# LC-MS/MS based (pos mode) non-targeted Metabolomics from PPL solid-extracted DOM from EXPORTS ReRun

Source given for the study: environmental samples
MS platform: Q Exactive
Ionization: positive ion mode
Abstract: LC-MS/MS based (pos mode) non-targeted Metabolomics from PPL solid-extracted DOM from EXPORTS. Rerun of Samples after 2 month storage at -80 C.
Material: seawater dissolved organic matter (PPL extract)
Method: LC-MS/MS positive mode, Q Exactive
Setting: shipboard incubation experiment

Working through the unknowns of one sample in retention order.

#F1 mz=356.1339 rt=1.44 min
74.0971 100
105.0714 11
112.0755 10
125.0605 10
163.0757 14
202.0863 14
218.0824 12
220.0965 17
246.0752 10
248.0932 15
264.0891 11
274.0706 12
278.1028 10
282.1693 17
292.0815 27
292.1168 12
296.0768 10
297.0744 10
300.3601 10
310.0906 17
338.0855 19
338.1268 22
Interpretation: Tentative composition C16H22NO8+. Confidence 0.59.
Assigned peaks: m/z 74.0971 C4H12N+; m/z 112.0755 C6H10NO+; m/z 125.0605 C7H9O2+; m/z 163.0757 C10H11O2+ (C6H11NO6 lost); m/z 202.0863 C12H12NO2+ (C4H10O6 lost); m/z 218.0824 C12H12NO3+ (C4H10O5 lost); m/z 246.0752 C10H14O7+•; m/z 248.0932 C13H14NO4+ (C3H8O4 lost); m/z 278.1028 C14H16NO5+ (C2H6O3 lost); m/z 296.0768 C13H14NO7+ (C3H8O lost)

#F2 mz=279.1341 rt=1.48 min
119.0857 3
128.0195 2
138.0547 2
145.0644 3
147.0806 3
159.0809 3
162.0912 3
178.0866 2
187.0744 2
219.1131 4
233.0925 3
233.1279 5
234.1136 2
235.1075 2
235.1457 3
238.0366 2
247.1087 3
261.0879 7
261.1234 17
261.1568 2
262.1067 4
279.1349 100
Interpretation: Tentative composition C14H19N2O4+. Confidence 0.57.
Assigned peaks: m/z 119.0857 C9H11+ (C5H8N2O4 lost); m/z 138.0547 C7H8NO2+ (C7H11NO2 lost); m/z 145.0644 C10H9O+ (C4H10N2O3 lost); m/z 147.0806 C10H11O+ (C4H8N2O3 lost); m/z 159.0809 C11H11O+ (C3H8N2O3 lost); m/z 162.0912 C10H12NO+ (C4H7NO3 lost); m/z 178.0866 C10H12NO2+ (C4H7NO2 lost); m/z 219.1131 C12H15N2O2+ (C2H4O2 lost); m/z 233.0925 C12H13N2O3+ (C2H6O lost); m/z 234.1136 C13H16NO3+ (CH3NO lost); m/z 235.1075 C12H15N2O3+ (C2H4O lost); m/z 235.1457 C13H19N2O2+ (CO2 lost); m/z 247.1087 C13H15N2O3+ (CH4O lost); m/z 261.1234 C14H17N2O3+ (H2O lost); m/z 279.1349 precursor

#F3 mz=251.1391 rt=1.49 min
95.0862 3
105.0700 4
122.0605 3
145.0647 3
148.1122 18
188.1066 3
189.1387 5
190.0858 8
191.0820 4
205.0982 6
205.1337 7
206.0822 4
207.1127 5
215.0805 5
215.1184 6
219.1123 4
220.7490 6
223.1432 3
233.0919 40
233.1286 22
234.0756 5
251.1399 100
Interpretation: Composition C13H19N2O3+; not identified further. Confidence 0.98.
Assigned peaks: m/z 95.0862 C7H11+ (C6H8N2O3 lost); m/z 105.0700 C8H9+ (C5H10N2O3 lost); m/z 122.0605 C7H8NO+ (C6H11NO2 lost); m/z 145.0647 C10H9O+ (C3H10N2O2 lost); m/z 148.1122 C10H14N+ (C3H5NO3 lost); m/z 189.1387 C12H17N2+ (CH2O3 lost); m/z 191.0820 C10H11N2O2+ (C3H8O lost); m/z 205.0982 C11H13N2O2+ (C2H6O lost); m/z 205.1337 C12H17N2O+ (CH2O2 lost); m/z 206.0822 C11H12NO3+ (C2H7N lost); m/z 207.1127 C11H15N2O2+ (C2H4O lost); m/z 215.1184 C13H15N2O+ (2 H2O lost); m/z 233.1286 C13H17N2O2+ (H2O lost); m/z 251.1399 precursor

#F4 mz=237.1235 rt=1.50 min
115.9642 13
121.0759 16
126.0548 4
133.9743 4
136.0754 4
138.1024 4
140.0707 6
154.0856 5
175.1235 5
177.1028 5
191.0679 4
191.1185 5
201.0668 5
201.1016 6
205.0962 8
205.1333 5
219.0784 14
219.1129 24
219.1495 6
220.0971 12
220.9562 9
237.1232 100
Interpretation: Composition C12H17N2O3+; not identified further. A better scan would help confirm this. Confidence 0.97.
Assigned peaks: m/z 121.0759 C7H9N2+ (C5H8O3 lost); m/z 126.0548 C6H8NO2+ (C6H9NO lost); m/z 136.0754 C8H10NO+ (C4H7NO2 lost); m/z 140.0707 C7H10NO2+ (C5H7NO lost); m/z 175.1235 C11H15N2+ (CH2O3 lost); m/z 177.1028 C10H13N2O+ (C2H4O2 lost); m/z 191.1185 C11H15N2O+ (CH2O2 lost); m/z 219.1129 C12H15N2O2+ (H2O lost); m/z 220.0971 C12H14NO3+ (NH3 lost); m/z 237.1232 precursor

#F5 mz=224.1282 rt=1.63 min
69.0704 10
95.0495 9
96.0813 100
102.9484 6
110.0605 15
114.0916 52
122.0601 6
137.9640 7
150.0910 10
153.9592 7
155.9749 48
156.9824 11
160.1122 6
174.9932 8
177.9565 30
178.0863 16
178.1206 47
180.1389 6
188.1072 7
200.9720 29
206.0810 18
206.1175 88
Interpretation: Candidate ion formulas, none certain: C12H18NO3+ (35% of fragment height). The first would be C12H17NO3 as [M+H]+. Assuming C12H18NO3+: fragment formulas: 206.1175 C12H16NO2+, 188.1072 C12H14NO+, 180.1389 C11H18NO+, 178.0863 C10H12NO2+, 160.1122 C11H14N+, 150.0910 C9H12NO+, 122.0601 C7H8NO+, 114.0916 C6H12NO+, 110.0605 C6H8NO+, 96.0813 C6H10N+, 95.0495 C6H7O+, 69.0704 C5H9+. Precursor loses H2O to 206.1175, C2H6O to 178.0863.

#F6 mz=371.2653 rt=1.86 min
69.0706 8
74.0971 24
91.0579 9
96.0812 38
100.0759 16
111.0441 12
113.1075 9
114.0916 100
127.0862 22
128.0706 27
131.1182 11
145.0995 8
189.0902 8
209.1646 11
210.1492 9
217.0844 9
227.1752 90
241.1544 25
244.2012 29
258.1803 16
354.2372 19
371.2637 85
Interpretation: Fragments with one fitting formula: 131.1182 C6H15N2O+, 128.0706 C6H10NO2+, 114.0916 C6H12NO+, 113.1075 C6H13N2+, 111.0441 C6H7O2+, 100.0759 C5H10NO+, 96.0812 C6H10N+, 74.0971 C4H12N+.

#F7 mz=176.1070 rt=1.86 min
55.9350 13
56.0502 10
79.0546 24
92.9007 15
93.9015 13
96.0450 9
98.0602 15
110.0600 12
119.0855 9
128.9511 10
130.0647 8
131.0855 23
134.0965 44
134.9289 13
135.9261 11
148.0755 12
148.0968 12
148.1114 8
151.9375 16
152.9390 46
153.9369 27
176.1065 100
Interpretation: Composition C11H14NO+; not identified further. This ion alone may not settle the call.

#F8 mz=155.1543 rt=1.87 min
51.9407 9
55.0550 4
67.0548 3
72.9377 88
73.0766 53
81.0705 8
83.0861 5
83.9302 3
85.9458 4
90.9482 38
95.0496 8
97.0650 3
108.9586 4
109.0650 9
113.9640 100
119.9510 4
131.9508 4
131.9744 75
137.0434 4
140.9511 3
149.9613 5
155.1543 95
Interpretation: Tentative composition C9H19N2+. This spectrum alone may not be enough to confirm it. Much of the strong signal is not assigned to this ion.
